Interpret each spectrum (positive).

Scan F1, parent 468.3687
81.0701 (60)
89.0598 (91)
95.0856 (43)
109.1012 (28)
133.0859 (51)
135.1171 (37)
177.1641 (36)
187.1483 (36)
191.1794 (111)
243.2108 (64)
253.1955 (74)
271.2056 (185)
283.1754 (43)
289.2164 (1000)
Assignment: Likely formula C27H46O5 ([M+NH4]+, ion C27H50NO5+). Some main peaks are unassigned, so the spectrum may be mixed. RT = 704 s

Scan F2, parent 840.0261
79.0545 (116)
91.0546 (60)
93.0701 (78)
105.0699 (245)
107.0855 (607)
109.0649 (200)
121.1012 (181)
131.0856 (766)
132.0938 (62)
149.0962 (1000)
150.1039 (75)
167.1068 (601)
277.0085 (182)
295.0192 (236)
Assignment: By mass alone: 167.1068 C10H15O2+, 149.0962 C10H13O+, 131.0856 C10H11+, 121.1012 C9H13+, 109.0649 C7H9O+, 107.0855 C8H11+, 105.0699 C8H9+, 93.0701 C7H9+, 91.0546 C7H7+, 79.0545 C6H7+. No formula scored well. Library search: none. RT = 705 s

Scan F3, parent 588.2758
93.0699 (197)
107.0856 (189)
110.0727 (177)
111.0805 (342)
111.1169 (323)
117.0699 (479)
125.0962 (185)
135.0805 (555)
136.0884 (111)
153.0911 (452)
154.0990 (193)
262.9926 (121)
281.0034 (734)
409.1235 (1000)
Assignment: By mass alone: 153.0911 C9H13O2+, 135.0805 C9H11O+, 125.0962 C8H13O+, 117.0699 C9H9+, 111.1169 C8H15+, 111.0805 C7H11O+, 107.0856 C8H11+, 93.0699 C7H9+. No formula scored well. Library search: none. RT = 705 s

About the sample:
Source given for the study: environmental samples
Acquired on: Q Exactive
Study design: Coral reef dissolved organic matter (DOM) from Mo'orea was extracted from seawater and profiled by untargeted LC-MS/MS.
Setting: coral reef, Mo'orea
Material: seawater DOM (PPL extract)
Method: Q Exactive LC-MS/MS, PPL extract
Data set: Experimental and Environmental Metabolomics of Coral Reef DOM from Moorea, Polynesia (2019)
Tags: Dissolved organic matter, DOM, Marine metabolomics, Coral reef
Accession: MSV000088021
